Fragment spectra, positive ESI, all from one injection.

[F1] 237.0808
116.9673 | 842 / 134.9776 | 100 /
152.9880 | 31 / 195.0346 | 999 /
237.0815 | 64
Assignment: Reads as calcium adduct ion (CaC8H21O3S+). Estimated probability 0.93. RT = 30.0 min

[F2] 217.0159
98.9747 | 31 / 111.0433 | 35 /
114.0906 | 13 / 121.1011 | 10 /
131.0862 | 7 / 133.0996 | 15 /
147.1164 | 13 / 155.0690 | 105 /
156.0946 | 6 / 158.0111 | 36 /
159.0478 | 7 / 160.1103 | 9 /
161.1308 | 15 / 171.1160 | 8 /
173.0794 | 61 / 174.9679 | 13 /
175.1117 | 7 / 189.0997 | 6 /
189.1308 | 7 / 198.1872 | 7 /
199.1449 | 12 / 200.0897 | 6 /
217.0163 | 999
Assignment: Low-mass fragments fit 111.0433 C6H7O2+. RT = 30.2 min

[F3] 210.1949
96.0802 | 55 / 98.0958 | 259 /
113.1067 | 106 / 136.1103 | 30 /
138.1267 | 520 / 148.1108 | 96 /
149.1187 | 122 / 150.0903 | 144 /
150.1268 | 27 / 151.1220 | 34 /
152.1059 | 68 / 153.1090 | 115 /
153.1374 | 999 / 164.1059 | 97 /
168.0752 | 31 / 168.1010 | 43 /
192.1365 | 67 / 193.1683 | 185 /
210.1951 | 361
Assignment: C12H24N3+; most likely C12H23N3 as [M+H]+. No structure assigned. Estimated probability 0.85. RT = 30.3 min.
Assigned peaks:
- 210.1951 C12H24N3+ (precursor)
- 193.1683 C12H21N2+ (loss of NH3)
- 153.1374 C9H17N2+ (loss of C3H7N)
- 149.1187 C10H15N+•
- 138.1267 C9H16N+ (loss of C3H8N2)
- 113.1067 C6H13N2+ (loss of C6H11N)
- 98.0958 C6H12N+
- 96.0802 C6H10N+

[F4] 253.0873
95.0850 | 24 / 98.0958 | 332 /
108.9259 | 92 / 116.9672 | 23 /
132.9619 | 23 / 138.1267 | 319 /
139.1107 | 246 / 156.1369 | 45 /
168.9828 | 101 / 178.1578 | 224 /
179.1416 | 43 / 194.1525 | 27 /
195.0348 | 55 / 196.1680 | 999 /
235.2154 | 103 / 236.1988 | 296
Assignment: Low-mass fragments fit 139.1107 C9H15O+. RT = 30.3 min

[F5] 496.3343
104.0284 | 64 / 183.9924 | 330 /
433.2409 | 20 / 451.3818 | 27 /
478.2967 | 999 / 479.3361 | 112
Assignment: Ion formula C24H51NO7P+; adduct and structure open. This scan alone may not settle the call. Some main peaks are unassigned, so the spectrum may be mixed. RT = 30.6 min

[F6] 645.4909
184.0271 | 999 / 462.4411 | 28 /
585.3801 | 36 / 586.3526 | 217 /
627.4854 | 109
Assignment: Best ion formula, uncertain: C35H70N2O6P+. Estimated probability 0.65. RT = 30.7 min.
Assigned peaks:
- 184.0271 C8H9O3P+•

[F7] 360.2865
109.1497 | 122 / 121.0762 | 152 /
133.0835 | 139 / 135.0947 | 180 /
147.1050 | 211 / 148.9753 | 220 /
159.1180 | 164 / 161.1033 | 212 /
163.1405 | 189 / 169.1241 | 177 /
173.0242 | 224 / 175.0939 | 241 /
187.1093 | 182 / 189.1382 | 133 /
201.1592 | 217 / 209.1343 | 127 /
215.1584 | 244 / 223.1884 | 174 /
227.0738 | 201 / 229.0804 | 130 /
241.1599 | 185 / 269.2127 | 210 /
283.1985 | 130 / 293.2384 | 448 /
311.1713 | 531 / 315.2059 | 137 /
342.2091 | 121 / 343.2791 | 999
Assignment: Ion formula C23H38NO2+; adduct and structure open. This scan alone may not settle the call. Some main peaks are unassigned, so the spectrum may be mixed. RT = 30.9 min

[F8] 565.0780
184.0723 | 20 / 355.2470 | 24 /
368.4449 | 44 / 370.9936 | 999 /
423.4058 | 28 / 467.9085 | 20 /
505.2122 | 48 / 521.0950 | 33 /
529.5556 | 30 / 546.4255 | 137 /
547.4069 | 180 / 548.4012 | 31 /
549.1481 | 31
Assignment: Best ion formula, uncertain: C16H27N2O16P2+. RT = 30.9 min

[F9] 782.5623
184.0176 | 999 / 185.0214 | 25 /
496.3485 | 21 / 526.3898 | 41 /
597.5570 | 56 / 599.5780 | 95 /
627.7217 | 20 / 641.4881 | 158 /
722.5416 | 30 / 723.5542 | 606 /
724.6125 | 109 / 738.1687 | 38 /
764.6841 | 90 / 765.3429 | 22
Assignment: Best ion formula, uncertain: C44H81NO8P+. RT = 31.0 min

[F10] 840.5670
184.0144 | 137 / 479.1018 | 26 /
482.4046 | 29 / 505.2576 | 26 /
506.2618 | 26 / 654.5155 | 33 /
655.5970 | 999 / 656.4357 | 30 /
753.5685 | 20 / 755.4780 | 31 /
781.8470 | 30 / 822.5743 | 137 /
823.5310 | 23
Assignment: Best ion formula, uncertain: C46H83NO10P+. Estimated probability 0.53. RT = 31.0 min.
Assigned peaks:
- 655.5970 C44H79O3+
- 184.0144 C7H7NO3P+

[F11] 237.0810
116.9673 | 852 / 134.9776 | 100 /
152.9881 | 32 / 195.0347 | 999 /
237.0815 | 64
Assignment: Reads as calcium adduct ion (CaC8H21O3S+). Estimated probability 0.93. RT = 31.0 min

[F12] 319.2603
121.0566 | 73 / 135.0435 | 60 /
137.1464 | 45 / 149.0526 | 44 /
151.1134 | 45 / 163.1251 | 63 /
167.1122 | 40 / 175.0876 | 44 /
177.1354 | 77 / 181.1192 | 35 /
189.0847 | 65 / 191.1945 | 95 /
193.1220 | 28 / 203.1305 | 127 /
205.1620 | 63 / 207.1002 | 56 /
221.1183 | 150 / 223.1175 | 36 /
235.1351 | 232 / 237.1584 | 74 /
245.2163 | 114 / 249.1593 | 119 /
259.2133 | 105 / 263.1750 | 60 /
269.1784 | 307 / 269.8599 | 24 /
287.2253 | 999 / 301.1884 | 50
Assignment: Ion formula C21H35O2+; adduct and structure open. This scan alone may not settle the call. Some main peaks are unassigned, so the spectrum may be mixed. RT = 31.1 min

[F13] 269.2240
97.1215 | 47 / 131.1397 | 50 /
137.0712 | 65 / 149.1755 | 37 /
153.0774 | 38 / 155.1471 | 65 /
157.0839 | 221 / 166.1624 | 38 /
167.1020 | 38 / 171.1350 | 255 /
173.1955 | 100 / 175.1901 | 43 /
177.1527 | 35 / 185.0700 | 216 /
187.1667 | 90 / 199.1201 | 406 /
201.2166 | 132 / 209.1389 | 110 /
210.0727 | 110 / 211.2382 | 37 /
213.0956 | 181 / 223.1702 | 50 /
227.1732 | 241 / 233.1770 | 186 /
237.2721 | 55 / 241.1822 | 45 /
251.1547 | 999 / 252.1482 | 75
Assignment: Best ion formula, uncertain: C20H29+. Another ion of the same compound would help confirm this. Some main peaks are unassigned, so the spectrum may be mixed. RT = 31.2 min

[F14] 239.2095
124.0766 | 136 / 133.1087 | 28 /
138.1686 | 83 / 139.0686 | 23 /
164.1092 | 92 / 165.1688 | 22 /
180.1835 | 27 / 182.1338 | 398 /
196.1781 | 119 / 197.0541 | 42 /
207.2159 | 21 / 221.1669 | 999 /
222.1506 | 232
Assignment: Ion formula C14H27N2O+; adduct and structure open. This scan alone may not settle the call. Some main peaks are unassigned, so the spectrum may be mixed. RT = 31.3 min

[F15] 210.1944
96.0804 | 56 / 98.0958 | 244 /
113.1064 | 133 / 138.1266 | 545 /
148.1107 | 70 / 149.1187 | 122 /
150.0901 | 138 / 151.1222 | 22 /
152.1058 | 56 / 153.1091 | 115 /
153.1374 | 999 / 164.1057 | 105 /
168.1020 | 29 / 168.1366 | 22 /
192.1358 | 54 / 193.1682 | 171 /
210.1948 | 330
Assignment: C12H24N3+; most likely C12H23N3 as [M+H]+. No structure assigned. Estimated probability 0.85. RT = 31.3 min.
Assigned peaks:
- 210.1948 C12H24N3+ (precursor)
- 193.1682 C12H21N2+ (loss of NH3)
- 153.1374 C9H17N2+ (loss of C3H7N)
- 149.1187 C10H15N+•
- 138.1266 C9H16N+ (loss of C3H8N2)
- 113.1064 C6H13N2+ (loss of C6H11N)
- 98.0958 C6H12N+
- 96.0804 C6H10N+

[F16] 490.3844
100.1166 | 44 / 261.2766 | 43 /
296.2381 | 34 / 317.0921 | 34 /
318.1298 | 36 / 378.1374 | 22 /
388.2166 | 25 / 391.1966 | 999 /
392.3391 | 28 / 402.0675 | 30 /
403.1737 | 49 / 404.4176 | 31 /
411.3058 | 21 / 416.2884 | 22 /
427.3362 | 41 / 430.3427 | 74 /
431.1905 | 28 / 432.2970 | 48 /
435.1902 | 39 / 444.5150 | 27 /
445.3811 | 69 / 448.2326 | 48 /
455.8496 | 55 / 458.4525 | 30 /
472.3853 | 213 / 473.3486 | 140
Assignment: Best ion formula, uncertain: C30H52NO4+. Some main peaks are unassigned, so the spectrum may be mixed. RT = 31.4 min

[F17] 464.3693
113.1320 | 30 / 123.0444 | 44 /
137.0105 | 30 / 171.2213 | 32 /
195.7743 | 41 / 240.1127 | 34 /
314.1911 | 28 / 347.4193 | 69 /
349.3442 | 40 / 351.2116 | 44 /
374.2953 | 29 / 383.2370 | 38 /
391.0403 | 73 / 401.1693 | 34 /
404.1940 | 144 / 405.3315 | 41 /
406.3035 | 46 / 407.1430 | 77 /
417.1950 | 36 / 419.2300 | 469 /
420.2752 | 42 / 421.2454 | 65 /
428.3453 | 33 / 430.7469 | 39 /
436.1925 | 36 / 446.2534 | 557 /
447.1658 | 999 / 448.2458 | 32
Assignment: Best ion formula, uncertain: C28H50NO4+. Some main peaks are unassigned, so the spectrum may be mixed. RT = 31.4 min

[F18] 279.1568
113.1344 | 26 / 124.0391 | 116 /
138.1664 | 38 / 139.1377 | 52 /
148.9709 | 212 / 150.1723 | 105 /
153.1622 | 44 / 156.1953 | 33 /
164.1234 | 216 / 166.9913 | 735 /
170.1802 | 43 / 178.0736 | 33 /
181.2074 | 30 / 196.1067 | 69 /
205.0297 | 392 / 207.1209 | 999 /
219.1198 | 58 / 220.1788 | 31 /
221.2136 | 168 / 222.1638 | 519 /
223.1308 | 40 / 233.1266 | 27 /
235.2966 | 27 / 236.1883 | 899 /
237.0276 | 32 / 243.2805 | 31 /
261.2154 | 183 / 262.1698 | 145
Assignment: Best ion formula, uncertain: C16H23O4+. This scan alone may not settle the call. Some main peaks are unassigned, so the spectrum may be mixed. RT = 31.4 min

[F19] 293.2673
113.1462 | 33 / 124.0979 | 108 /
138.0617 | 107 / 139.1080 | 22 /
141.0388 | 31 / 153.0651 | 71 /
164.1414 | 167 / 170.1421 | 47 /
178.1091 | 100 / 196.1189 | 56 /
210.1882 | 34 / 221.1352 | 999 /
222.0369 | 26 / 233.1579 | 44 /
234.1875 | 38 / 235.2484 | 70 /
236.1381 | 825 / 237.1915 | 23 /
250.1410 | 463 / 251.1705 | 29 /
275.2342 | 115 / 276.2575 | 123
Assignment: Ion formula C17H33N4+; adduct and structure open. This scan alone may not settle the call. Some main peaks are unassigned, so the spectrum may be mixed. RT = 31.8 min

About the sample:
Source: Mus musculus
Preparation in this study: Modified Folch chloroform-methanol-water extraction; lipid layer in methanol; nanoUPLC HSS T3 column, 90 min gradient; Velos Orbitrap, HCD and CID, positive mode.
Sample metadata: method: LC-MS/MS lipidomics, HSS T3 column, Velos Orbitrap, positive mode; material: lung; strain: C57BL/6J
Study: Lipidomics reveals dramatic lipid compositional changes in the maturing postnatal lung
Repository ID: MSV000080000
